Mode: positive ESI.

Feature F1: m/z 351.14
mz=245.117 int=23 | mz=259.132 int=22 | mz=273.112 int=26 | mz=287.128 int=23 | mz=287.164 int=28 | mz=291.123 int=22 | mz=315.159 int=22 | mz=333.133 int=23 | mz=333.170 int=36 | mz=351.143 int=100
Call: Probably not a sample metabolite as such: calcium adduct ion, CaC18H28O2Cl+. Elutes at 385 s.

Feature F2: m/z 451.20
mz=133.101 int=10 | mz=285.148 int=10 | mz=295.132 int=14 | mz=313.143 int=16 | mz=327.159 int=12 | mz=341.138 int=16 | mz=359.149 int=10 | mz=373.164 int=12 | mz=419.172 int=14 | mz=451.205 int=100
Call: Probably not a sample metabolite as such: calcium adduct ion, CaC17H36N4O5Cl+. Elutes at 488 s.

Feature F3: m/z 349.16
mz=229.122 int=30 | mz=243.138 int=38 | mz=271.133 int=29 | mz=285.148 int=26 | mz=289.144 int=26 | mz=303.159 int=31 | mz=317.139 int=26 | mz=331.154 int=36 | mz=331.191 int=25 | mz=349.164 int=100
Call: Probably not a sample metabolite as such: calcium adduct ion, CaC14H31NO4S+. Elutes at 433 s.

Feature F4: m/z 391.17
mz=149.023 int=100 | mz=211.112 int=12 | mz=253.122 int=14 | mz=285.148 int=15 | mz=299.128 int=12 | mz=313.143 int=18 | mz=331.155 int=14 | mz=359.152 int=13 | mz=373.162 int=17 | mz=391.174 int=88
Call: No formula scored well. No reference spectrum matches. Elutes at 445 s.

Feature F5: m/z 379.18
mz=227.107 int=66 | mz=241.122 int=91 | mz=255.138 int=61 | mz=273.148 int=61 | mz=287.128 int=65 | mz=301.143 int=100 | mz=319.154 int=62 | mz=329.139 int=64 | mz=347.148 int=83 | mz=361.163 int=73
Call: Probably not a sample metabolite as such: calcium adduct ion, CaC16H34NO4Cl+. Elutes at 480 s.

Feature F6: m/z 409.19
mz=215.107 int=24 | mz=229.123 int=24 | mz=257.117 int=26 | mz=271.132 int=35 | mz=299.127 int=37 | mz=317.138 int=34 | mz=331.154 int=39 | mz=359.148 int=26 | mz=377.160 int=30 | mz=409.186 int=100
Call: Probably not a sample metabolite as such: calcium adduct ion, CaC17H36NO5Cl+. Elutes at 484 s.

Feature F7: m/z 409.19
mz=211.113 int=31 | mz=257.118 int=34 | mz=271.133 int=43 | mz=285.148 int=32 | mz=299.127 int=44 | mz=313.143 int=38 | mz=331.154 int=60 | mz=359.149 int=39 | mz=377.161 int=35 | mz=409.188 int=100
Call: Probably not a sample metabolite as such: calcium adduct ion, CaC17H36NO5Cl+. Elutes at 453 s.

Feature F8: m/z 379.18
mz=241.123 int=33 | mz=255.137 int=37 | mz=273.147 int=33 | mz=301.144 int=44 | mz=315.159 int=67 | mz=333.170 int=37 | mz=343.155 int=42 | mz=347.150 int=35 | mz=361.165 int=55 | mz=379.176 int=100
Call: Probably not a sample metabolite as such: calcium adduct ion, CaC16H34NO4Cl+. Elutes at 389 s.

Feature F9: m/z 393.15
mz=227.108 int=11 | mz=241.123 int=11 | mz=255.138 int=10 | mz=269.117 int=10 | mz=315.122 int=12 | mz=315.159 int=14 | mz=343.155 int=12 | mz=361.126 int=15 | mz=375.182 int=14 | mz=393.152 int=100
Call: Probably not a sample metabolite as such: calcium adduct ion, CaC15H31NO6S+. Elutes at 449 s.

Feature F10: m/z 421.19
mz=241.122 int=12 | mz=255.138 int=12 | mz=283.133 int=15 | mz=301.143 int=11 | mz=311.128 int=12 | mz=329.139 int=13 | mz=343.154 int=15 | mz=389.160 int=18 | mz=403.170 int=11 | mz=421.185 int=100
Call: Probably not a sample metabolite as such: calcium adduct ion, CaC18H36NO5Cl+. Elutes at 478 s.

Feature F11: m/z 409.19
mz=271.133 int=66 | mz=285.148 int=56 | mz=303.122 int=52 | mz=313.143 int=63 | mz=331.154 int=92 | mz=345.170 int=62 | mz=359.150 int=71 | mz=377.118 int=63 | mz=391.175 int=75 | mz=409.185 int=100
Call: Probably not a sample metabolite as such: calcium adduct ion, CaC17H36NO5Cl+. Elutes at 402 s.

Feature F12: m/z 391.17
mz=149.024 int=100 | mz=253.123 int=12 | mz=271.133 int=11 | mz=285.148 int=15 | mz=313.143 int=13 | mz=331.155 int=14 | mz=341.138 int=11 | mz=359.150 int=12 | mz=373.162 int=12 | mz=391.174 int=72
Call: No formula scored well. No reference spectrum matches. Elutes at 451 s.

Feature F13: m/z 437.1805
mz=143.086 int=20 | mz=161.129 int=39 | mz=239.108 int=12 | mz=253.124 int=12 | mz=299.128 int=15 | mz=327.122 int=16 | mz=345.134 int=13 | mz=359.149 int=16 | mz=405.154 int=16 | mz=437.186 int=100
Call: Fragments with one fitting formula: 161.129 C7H17N2O2+, 143.086 C11H11+. No formula scored well. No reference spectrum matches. Elutes at 425 s.

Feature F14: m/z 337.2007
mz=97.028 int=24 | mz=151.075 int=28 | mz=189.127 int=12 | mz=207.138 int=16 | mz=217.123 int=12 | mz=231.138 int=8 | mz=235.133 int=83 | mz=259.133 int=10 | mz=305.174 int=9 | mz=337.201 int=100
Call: Fragments with one fitting formula: 97.028 C5H5O2+. No formula scored well. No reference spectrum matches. Elutes at 475 s.

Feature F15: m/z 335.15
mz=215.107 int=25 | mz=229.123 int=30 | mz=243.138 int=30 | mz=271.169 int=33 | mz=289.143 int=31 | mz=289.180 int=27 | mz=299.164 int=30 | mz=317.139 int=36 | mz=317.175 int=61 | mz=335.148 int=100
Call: No formula scored well. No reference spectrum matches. Elutes at 388 s.

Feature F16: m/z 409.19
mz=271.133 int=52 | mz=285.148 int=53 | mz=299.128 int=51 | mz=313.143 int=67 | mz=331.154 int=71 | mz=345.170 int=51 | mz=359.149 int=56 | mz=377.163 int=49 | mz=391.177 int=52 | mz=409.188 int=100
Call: Probably not a sample metabolite as such: calcium adduct ion, CaC17H36NO5Cl+. Elutes at 421 s.

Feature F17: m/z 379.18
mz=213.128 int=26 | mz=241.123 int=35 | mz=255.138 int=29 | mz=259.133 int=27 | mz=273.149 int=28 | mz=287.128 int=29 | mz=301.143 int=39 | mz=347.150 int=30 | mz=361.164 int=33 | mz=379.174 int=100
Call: Probably not a sample metabolite as such: calcium adduct ion, CaC16H34NO4Cl+. Elutes at 459 s.

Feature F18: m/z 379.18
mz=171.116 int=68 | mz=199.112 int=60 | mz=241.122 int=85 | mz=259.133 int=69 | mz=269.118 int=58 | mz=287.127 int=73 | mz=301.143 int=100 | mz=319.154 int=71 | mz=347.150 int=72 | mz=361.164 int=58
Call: Probably not a sample metabolite as such: calcium adduct ion, CaC16H34NO4Cl+. Elutes at 486 s.

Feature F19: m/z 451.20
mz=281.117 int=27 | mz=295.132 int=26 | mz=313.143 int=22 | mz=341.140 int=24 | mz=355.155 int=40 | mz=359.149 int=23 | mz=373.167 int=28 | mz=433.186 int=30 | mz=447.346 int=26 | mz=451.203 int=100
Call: Probably not a sample metabolite as such: calcium adduct ion, CaC17H36N4O5Cl+. Elutes at 437 s.

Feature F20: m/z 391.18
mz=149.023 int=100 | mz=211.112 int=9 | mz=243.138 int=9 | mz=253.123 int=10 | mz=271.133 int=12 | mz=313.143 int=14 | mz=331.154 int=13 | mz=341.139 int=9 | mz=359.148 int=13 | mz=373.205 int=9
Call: No formula scored well. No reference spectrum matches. Elutes at 496 s.

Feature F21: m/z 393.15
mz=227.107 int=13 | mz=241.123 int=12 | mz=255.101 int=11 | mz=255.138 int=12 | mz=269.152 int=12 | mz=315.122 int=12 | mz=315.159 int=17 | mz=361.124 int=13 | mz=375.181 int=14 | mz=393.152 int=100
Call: Probably not a sample metabolite as such: calcium adduct ion, CaC15H31NO6S+. Elutes at 444 s.

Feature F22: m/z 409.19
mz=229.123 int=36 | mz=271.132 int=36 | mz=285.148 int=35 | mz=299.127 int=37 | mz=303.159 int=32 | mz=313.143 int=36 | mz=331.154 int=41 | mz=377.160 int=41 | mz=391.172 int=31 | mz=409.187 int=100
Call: Probably not a sample metabolite as such: calcium adduct ion, CaC17H36NO5Cl+. Elutes at 473 s.

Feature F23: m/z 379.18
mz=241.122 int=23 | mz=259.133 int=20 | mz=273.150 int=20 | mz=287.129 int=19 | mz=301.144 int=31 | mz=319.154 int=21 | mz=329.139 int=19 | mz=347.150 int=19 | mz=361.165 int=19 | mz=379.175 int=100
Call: Probably not a sample metabolite as such: calcium adduct ion, CaC16H35O5S+. Elutes at 471 s.

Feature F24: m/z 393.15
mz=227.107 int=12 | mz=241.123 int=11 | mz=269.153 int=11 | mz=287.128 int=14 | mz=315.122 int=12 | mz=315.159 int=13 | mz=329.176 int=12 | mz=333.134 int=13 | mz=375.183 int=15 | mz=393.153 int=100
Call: Probably not a sample metabolite as such: calcium adduct ion, CaC15H31NO6S+. Elutes at 415 s.

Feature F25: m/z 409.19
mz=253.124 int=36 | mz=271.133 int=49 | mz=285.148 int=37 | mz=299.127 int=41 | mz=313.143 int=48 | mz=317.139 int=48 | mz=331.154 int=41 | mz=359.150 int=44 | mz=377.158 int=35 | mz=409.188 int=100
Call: Probably not a sample metabolite as such: calcium adduct ion, CaC17H36NO5Cl+. Elutes at 441 s.

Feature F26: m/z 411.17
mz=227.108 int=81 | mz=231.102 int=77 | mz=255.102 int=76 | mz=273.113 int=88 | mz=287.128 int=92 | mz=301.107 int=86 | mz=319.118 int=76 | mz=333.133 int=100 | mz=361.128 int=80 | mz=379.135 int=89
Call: Probably not a sample metabolite as such: calcium adduct ion, CaC16H34NO6Cl+. Elutes at 411 s.

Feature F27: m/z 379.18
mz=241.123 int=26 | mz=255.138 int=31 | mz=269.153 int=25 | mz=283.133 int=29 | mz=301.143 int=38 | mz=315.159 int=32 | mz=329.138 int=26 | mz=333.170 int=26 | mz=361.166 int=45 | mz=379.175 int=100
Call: Probably not a sample metabolite as such: calcium adduct ion, CaC16H34NO4Cl+. Elutes at 401 s.

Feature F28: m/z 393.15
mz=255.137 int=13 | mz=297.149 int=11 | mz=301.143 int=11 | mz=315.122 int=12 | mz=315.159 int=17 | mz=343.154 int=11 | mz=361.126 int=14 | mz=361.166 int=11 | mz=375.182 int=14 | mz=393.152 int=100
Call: Probably not a sample metabolite as such: calcium adduct ion, CaC15H31NO6S+. Elutes at 451 s.

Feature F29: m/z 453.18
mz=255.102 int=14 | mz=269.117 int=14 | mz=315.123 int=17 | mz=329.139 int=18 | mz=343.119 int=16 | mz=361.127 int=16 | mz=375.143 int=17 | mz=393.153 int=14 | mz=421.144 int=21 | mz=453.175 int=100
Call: Likely metal adduct ion. Elutes at 418 s.

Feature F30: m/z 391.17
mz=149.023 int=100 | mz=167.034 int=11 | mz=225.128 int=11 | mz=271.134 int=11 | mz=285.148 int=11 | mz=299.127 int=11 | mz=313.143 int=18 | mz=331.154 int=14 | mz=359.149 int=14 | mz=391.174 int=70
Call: No formula scored well. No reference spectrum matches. Elutes at 473 s.

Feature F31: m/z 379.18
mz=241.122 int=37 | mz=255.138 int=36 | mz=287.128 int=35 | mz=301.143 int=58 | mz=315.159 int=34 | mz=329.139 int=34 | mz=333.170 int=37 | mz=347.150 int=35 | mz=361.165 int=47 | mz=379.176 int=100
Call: Probably not a sample metabolite as such: calcium adduct ion, CaC16H34NO4Cl+. Elutes at 423 s.

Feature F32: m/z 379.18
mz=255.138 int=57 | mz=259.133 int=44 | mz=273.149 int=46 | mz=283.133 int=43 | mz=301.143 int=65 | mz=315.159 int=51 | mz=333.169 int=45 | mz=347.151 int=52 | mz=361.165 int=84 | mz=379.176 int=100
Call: Probably not a sample metabolite as such: calcium adduct ion, CaC16H34NO4Cl+. Elutes at 395 s.

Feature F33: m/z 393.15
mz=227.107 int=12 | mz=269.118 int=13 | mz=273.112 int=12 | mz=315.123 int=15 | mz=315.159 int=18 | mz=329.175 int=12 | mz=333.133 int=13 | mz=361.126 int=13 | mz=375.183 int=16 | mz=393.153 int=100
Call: Probably not a sample metabolite as such: calcium adduct ion, CaC15H31NO6S+. This scan alone may not settle the call. Elutes at 413 s.

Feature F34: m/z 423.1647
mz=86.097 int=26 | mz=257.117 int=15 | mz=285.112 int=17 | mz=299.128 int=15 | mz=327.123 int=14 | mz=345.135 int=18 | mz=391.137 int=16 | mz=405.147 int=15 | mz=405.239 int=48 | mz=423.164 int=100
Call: Fragments with one fitting formula: 86.097 C5H12N+. Possible markers: 86.097 (leucine or isoleucine immonium). No formula scored well. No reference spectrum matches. Elutes at 387 s.

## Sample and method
Source given for the study: environmental samples
Mass spectrometer: Q Exactive
Preparation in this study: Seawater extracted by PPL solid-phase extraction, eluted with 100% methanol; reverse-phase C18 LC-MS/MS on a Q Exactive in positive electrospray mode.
Sample: latitude and longitude as deposited: 34.85 N, 121.52 W; method: C18 reverse phase, positive ESI, Q Exactive; extract: PPL solid-phase extraction, methanol elution; material: seawater dissolved organic matter
Project: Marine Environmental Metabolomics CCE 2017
